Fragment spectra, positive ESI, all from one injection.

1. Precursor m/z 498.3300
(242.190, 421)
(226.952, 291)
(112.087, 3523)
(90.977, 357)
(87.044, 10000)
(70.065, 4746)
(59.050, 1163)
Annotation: Ion formula probably C23H48NO10+. This scan alone may not settle the call. Estimated probability 0.55. It comes off at 439 s.
Fragment ions: 59.050: C3H7O+ | 87.044: C4H7O2+ | 242.190: C17H24N+

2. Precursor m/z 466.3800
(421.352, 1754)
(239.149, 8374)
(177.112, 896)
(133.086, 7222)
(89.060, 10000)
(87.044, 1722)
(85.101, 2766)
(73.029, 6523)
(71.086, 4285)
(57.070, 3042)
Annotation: Low-mass fragments fit 89.060 C4H9O2+, 87.044 C4H7O2+, 85.101 C6H13+, 73.029 C3H5O2+, 71.086 C5H11+, 57.070 C4H9+. Commonly read as 89.060 (polyethylene glycol unit), though other structures fit. No confident formula. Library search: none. It comes off at 441 s.

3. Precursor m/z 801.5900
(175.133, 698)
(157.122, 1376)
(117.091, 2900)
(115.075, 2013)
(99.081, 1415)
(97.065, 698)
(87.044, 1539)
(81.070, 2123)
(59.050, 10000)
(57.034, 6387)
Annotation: Low-mass fragments fit 87.044 C4H7O2+, 81.070 C6H9+, 59.050 C3H7O+, 57.034 C3H5O+. No confident formula. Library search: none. It comes off at 444 s.

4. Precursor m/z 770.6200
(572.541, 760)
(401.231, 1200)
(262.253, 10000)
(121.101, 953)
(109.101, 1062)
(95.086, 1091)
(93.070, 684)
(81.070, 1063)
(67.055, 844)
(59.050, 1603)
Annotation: Ion C44H84NO9+, likely [M+H]+ of C44H83NO9; structure open. Estimated probability 0.83. It comes off at 438 s.
Fragment ions: 59.050: C3H7O+ | 67.055: C5H7+ | 81.070: C6H9+ | 93.070: C7H9+ | 95.086: C7H11+ | 109.101: C8H13+ | 262.253: C18H32N+ | 401.231: C24H33O5+ | 572.541: C38H70NO2+

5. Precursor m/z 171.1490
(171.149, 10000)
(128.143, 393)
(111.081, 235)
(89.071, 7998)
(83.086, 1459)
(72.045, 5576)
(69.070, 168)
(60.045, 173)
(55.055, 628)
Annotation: Ion C9H19N2O+, likely [M+H]+ of C9H18N2O; structure open. Estimated probability 0.89. It comes off at 430 s.
Candidates for C9H18N2O [M+H]+, with the chance of each: 3-Cyclohexyl-1,1-dimethylurea, CN(C)C(=O)NC1CCCCC1 0.28 | other 0.72
Fragment ions: 55.055: C4H7+ | 72.045: C3H6NO+ (C6H13N lost) | 83.086: C6H11+ (C3H8N2O lost) | 89.071: C3H9N2O+ (C6H10 lost) | 128.143: C8H18N+ (HNCO lost) | 171.149: precursor

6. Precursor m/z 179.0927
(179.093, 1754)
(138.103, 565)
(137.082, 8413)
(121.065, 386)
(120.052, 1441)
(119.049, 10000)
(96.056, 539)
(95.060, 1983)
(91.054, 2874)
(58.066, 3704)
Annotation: Ion formula C8H11N4O+; adduct and structure open. Estimated probability 0.99. It comes off at 451 s.
Fragment ions: 58.066: C3H8N+ | 95.060: C5H7N2+ (C3H4N2O lost) | 96.056: C4H6N3+ (C4H5NO lost) | 137.082: C6H9N4+ (C2H2O lost) | 179.093: precursor

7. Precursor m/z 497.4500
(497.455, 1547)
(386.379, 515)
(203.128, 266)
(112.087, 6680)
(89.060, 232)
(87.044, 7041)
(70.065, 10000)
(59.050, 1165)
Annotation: Low-mass fragments fit 87.044 C4H7O2+, 70.065 C4H8N+, 59.050 C3H7O+. Commonly read as 70.065 (proline immonium), though other structures fit. No confident formula. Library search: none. It comes off at 441 s.

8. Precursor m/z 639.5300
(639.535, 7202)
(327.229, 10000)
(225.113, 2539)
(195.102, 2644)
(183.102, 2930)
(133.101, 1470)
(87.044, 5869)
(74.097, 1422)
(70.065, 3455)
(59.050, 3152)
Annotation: Low-mass fragments fit 87.044 C4H7O2+, 74.097 C4H12N+, 70.065 C4H8N+, 59.050 C3H7O+. Commonly read as 70.065 (proline immonium), though other structures fit. Ranked ion formulas (unconfirmed): C37H71N2O6+ (100% of fragment height). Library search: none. It comes off at 446 s.

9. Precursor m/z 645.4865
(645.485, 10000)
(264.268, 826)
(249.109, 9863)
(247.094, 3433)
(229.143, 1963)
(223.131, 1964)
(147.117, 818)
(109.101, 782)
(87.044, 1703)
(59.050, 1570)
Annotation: Low-mass fragments fit 147.117 C11H15+, 109.101 C8H13+, 87.044 C4H7O2+, 59.050 C3H7O+. No confident formula. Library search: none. It comes off at 446 s.

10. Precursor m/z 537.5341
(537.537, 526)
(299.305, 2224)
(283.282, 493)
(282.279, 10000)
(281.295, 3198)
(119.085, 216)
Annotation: Likely N-[2-(hexadecanoylamino)ethyl]hexadecanamide, CCCCCCCCCCCCCCCC(=O)NCCNC(=O)CCCCCCCCCCCCCCC or a close isomer (C34H68N2O2, [M+H]+). Class: Fatty Acyls. Estimated probability 0.73. It comes off at 429 s.
Candidates for C34H68N2O2 [M+H]+, with the chance of each: N-[2-(hexadecanoylamino)ethyl]hexadecanamide, CCCCCCCCCCCCCCCC(=O)NCCNC(=O)CCCCCCCCCCCCCCC 0.73 | other 0.27
Fragment ions: 281.295: C18H37N2+ | 282.279: C18H36NO+ | 299.305: C18H39N2O+ | 537.537: precursor

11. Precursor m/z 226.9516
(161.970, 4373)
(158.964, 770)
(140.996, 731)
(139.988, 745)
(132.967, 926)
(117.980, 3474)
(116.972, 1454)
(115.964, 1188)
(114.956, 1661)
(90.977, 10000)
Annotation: Likely inorganic or metal-containing ion. Estimated probability 0.80. It comes off at 430 s.

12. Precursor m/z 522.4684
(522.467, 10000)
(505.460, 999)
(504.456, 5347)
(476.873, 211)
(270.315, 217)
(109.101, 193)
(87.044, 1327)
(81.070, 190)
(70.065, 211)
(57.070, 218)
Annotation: Mass differences fit H2O to 504.456. Ranked ion formulas (unconfirmed): C36H60NO+ (61% of fragment height). If right, neutral C36H59NO, [M+H]+. If C36H60NO+: fragments: 504.456 C36H58N+, 270.315 C18H40N+, 57.070 C4H9+. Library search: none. It comes off at 439 s.

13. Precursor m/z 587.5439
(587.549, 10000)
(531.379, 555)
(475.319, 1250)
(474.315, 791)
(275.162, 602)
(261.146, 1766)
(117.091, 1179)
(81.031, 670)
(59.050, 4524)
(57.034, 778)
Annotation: Low-mass fragments fit 59.050 C3H7O+, 57.034 C3H5O+. No confident formula. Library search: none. It comes off at 424 s.

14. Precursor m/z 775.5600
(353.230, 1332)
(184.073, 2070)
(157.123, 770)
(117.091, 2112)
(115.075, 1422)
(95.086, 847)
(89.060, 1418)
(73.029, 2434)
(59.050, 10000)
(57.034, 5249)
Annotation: Low-mass fragments fit 157.123 C9H17O2+, 95.086 C7H11+, 89.060 C4H9O2+, 73.029 C3H5O2+, 59.050 C3H7O+, 57.034 C3H5O+. No confident formula. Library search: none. It comes off at 426 s.

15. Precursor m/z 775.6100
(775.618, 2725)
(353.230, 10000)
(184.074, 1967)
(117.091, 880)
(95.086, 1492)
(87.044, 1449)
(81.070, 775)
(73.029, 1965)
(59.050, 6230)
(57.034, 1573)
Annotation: Low-mass fragments fit 95.086 C7H11+, 87.044 C4H7O2+, 81.070 C6H9+, 73.029 C3H5O2+, 59.050 C3H7O+, 57.034 C3H5O+. No confident formula. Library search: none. It comes off at 451 s.

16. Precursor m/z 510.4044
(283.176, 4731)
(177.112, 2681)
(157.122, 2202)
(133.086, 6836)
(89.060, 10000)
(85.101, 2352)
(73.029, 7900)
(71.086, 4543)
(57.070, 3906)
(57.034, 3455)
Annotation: Low-mass fragments fit 89.060 C4H9O2+, 85.101 C6H13+, 73.029 C3H5O2+, 71.086 C5H11+, 57.070 C4H9+, 57.034 C3H5O+. Commonly read as 89.060 (polyethylene glycol unit), though other structures fit. No confident formula. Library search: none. It comes off at 440 s.

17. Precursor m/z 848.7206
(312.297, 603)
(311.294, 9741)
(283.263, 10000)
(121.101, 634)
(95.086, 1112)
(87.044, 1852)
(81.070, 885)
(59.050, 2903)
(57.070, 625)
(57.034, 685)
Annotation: Low-mass fragments fit 95.086 C7H11+, 87.044 C4H7O2+, 81.070 C6H9+, 59.050 C3H7O+, 57.070 C4H9+, 57.034 C3H5O+. No confident formula. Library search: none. It comes off at 425 s.

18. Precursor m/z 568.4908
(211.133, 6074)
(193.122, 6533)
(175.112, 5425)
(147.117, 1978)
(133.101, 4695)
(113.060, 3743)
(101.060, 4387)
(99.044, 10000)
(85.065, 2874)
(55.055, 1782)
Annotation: Ion C34H66NO5+, likely [M+H]+ of C34H65NO5; structure open. Class: Carboxylic acids and derivatives. This scan alone may not settle the call. Estimated probability 0.84. It comes off at 429 s.
Candidates for C34H65NO5 [M+H]+, with the chance of each: CC(C)CCCCCCCCCCCC(=O)OC(CCCCCCCCCCCC(C)C)CC(=O)NCC(=O)O 0.39 | other 0.61
Fragment ions: 55.055: C4H7+ | 85.065: C5H9O+ | 99.044: C5H7O2+ | 101.060: C5H9O2+ | 113.060: C6H9O2+ | 147.117: C11H15+ | 175.112: C12H15O+ | 193.122: C12H17O2+ | 211.133: C12H19O3+

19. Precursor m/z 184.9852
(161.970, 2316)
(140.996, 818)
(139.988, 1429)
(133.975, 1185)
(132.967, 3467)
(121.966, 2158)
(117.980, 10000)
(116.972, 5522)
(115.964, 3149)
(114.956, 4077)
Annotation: Likely inorganic or metal-containing ion. Estimated probability 0.80. It comes off at 443 s.

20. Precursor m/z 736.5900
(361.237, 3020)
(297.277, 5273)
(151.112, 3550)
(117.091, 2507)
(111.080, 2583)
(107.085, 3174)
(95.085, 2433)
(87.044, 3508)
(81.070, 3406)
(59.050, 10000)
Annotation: Ion formula probably C40H82NO10+. This scan alone may not settle the call. Estimated probability 0.66. It comes off at 424 s.
Candidates for C40H78O10 [M+NH4]+, with the chance of each: CCCCCCCCCCCCCC(=O)OCCOCCOCCOCCOCCOCCOCCOC(=O)CCCCCCCCCCC (in silico) 0.12 | other 0.88
Fragment ions: 59.050: C3H7O+ | 81.070: C6H9+ | 87.044: C4H7O2+ | 95.085: C7H11+ | 107.085: C8H11+ | 111.080: C7H11O+ | 117.091: C6H13O2+ | 151.112: C10H15O+ | 361.237: C22H33O4+

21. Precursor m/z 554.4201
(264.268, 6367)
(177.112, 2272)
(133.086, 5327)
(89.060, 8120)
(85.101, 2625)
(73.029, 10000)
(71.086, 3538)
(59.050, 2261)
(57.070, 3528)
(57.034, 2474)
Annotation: Low-mass fragments fit 89.060 C4H9O2+, 85.101 C6H13+, 73.029 C3H5O2+, 71.086 C5H11+, 59.050 C3H7O+, 57.070 C4H9+, 57.034 C3H5O+. Commonly read as 89.060 (polyethylene glycol unit), though other structures fit. No confident formula. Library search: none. It comes off at 444 s.

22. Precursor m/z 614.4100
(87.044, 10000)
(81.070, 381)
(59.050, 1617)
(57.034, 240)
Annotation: Ion formula probably C29H60NO12+. Estimated probability 0.52. It comes off at 449 s.
Fragment ions: 59.050: C3H7O+ | 87.044: C4H7O2+

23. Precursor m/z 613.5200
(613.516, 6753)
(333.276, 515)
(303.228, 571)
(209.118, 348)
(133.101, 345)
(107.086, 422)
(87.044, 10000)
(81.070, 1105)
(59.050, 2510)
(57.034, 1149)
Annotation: Low-mass fragments fit 87.044 C4H7O2+, 81.070 C6H9+, 59.050 C3H7O+, 57.034 C3H5O+. No confident formula. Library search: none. It comes off at 452 s.

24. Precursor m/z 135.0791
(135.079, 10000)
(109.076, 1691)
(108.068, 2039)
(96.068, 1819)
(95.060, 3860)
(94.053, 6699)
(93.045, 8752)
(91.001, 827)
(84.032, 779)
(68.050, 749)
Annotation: Mass differences fit HCN to 108.068. Low-mass fragments fit 95.060 C5H7N2+, 93.045 C5H5N2+, 68.050 C4H6N+. No confident formula. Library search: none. It comes off at 431 s.

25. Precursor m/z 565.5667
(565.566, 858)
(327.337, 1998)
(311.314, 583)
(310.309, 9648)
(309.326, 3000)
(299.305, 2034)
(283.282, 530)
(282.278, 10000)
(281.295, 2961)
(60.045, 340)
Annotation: Likely N-[2-(hexadecanoylamino)ethyl]octadecanamide, CCCCCCCCCCCCCCCCCC(=O)NCCNC(=O)CCCCCCCCCCCCCCC or a close isomer (C36H72N2O2, [M+H]+). Class: Fatty Acyls. Estimated probability 0.73. It comes off at 435 s.
Candidates for C36H72N2O2 [M+H]+, with the chance of each: N-[2-(hexadecanoylamino)ethyl]octadecanamide, CCCCCCCCCCCCCCCCCC(=O)NCCNC(=O)CCCCCCCCCCCCCCC 0.73 | other 0.27
Fragment ions: 281.295: C18H37N2+ | 282.278: C18H36NO+ | 299.305: C18H39N2O+ | 309.326: C20H41N2+ | 310.309: C20H40NO+ | 327.337: C20H43N2O+ | 565.566: precursor

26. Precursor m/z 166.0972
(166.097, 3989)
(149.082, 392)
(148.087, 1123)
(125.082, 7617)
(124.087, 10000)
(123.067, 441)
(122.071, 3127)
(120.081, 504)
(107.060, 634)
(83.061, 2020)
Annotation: Ion C8H12N3O+, likely [M+H]+ of C8H11N3O; structure open. Estimated probability 0.88. It comes off at 434 s.
Candidates for C8H11N3O [M+H]+, with the chance of each: N-(2,5-dimethylpyrimidin-4-yl)acetamide, CC(=O)Nc1nc(C)ncc1C (in silico) 0.09 | CC(=O)Nc1cnc(C)nc1C (in silico) 0.04 | CC(=O)Nc1nc(C)cnc1C (in silico) 0.04 | other 0.83
Fragment ions: 83.061: C4H7N2+ (C4H5NO lost) | 107.060: C6H7N2+ (C2H5NO lost) | 122.071: C6H8N3+ (C2H4O lost) | 124.087: C6H10N3+ (C2H2O lost) | 148.087: C8H10N3+ (H2O lost) | 166.097: precursor

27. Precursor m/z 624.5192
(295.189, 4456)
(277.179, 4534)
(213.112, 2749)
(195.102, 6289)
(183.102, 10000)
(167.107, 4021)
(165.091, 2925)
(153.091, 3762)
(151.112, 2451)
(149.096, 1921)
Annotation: Ion formula probably C37H70NO6+. Estimated probability 0.52. It comes off at 427 s.
Fragment ions: 149.096: C10H13O+ | 151.112: C10H15O+ | 153.091: C9H13O2+ | 165.091: C10H13O2+ | 167.107: C10H15O2+ | 183.102: C10H15O3+ | 195.102: C11H15O3+ | 213.112: C11H17O4+ | 277.179: C17H25O3+ | 295.189: C17H27O4+

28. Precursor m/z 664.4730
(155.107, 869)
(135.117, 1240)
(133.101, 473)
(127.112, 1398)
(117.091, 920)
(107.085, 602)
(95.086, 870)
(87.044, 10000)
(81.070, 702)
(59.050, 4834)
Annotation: Low-mass fragments fit 155.107 C9H15O2+, 135.117 C10H15+, 107.085 C8H11+, 95.086 C7H11+, 87.044 C4H7O2+, 81.070 C6H9+, 59.050 C3H7O+. Ranked ion formulas (unconfirmed): C45H62NO3+ (100% of fragment height). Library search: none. It comes off at 450 s.

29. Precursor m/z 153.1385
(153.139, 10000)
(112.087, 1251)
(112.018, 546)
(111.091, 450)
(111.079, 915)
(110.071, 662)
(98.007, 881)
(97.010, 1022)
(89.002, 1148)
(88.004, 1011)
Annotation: Ion formula C9H17N2+; adduct and structure open. This ion alone may not settle the call. It comes off at 428 s.

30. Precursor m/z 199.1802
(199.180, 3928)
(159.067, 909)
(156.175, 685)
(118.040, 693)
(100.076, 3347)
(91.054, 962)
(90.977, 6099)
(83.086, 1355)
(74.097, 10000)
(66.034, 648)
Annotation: Ion C11H23N2O+, likely [M+H]+ of C11H22N2O; structure open. Estimated probability 0.73. It comes off at 442 s.
Candidates for C11H22N2O [M+H]+, with the chance of each: 3-cyclohexyl-1,1-diethylurea, CCN(CC)C(=O)NC1CCCCC1 0.37 | other 0.63
Fragment ions: 66.034: C4H4N+ | 74.097: C4H12N+ | 83.086: C6H11+ | 91.054: C7H7+ | 100.076: C5H10NO+ (C6H13N lost) | 156.175: C10H22N+ (HNCO lost) | 199.180: precursor

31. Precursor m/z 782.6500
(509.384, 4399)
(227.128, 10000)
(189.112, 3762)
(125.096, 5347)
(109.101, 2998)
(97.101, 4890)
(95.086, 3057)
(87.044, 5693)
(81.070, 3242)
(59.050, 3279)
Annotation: Ion formula probably C46H88NO8+. It comes off at 450 s.
Fragment ions: 59.050: C3H7O+ | 81.070: C6H9+ | 87.044: C4H7O2+ | 95.086: C7H11+ | 97.101: C7H13+ | 109.101: C8H13+ | 189.112: C9H17O4+ | 227.128: C12H19O4+ | 509.384: C30H53O6+

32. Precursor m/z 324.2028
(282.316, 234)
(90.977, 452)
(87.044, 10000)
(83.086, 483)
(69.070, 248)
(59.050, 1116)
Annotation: Ion C14H30NO7+, likely [M+NH4]+ of C14H26O7; structure open. Estimated probability 0.74. It comes off at 449 s.
Fragment ions: 59.050: C3H7O+ | 83.086: C6H11+ | 87.044: C4H7O2+

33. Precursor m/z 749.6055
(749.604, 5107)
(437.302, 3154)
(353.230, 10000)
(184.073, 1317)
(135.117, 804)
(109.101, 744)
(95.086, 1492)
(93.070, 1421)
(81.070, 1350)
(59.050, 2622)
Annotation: Low-mass fragments fit 135.117 C10H15+, 109.101 C8H13+, 95.086 C7H11+, 93.070 C7H9+, 81.070 C6H9+, 59.050 C3H7O+. Ranked ion formulas (unconfirmed): C44H81N2O7+ (97% of fragment height). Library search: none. It comes off at 438 s.

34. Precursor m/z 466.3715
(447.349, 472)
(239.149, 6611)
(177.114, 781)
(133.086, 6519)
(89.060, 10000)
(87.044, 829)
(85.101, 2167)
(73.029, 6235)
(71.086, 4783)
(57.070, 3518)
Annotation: Ion formula probably C24H52NO7+. This scan alone may not settle the call. Estimated probability 0.70. It comes off at 430 s.
Candidates for C24H48O7 [M+NH4]+, with the chance of each: CCCCCCCCCCCCCC(=O)OCCOCCOCCOCCOCCO 0.04 | CCCCCCCCCCCCCOCCOCCOCCOCCOCCOC=O (in silico) 0.04 | CCCCCCCCCCCCOCCOCCOCCOCCOCCOC(C)=O 0.03 | other 0.89
Fragment ions: 57.070: C4H9+ | 71.086: C5H11+ | 73.029: C3H5O2+ | 85.101: C6H13+ | 87.044: C4H7O2+ | 239.149: C10H23O6+

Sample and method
Organism or sample type: Homo sapiens
Instrument: Q Exactive
Clinical group: healthy
Extract: ethanol-water (9:1)
Material: anal region
Method: C18 positive ESI, Q Exactive
Dataset: Amerindians UrbanizationGradient
Keywords: feces, urine, skin, urban
Accession: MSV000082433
